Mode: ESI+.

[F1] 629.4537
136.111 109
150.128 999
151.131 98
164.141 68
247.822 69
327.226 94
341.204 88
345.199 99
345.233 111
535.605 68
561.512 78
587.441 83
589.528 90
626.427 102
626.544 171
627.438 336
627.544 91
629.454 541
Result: Ranked ion formulas (unconfirmed): C37H61N2O6+, score 0.54. If right, neutral C37H60N2O6, [M+H]+. Under C37H61N2O6+: fragment formulas: 587.441 C35H59N2O5+, 345.233 C24H29N2+, 327.226 C17H31N2O4+, 164.141 C11H18N+, 150.128 C10H16N+, 136.111 C9H14N+. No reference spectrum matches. It comes off at 14.4 min.

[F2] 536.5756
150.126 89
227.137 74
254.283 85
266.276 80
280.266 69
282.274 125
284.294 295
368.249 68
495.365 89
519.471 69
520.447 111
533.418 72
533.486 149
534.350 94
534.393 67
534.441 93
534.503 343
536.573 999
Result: Ion formula probably C36H74NO+. This scan alone may not settle the call. It comes off at 14.3 min.

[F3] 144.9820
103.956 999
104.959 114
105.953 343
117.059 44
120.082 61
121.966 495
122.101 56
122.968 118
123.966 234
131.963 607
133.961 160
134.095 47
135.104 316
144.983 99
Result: Likely inorganic or metal-containing ion. It comes off at 14.3 min.

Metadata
Sample origin: Streptococcus pneumoniae
Instrument: maXis
Sample metadata: material: biofilm extract
Project: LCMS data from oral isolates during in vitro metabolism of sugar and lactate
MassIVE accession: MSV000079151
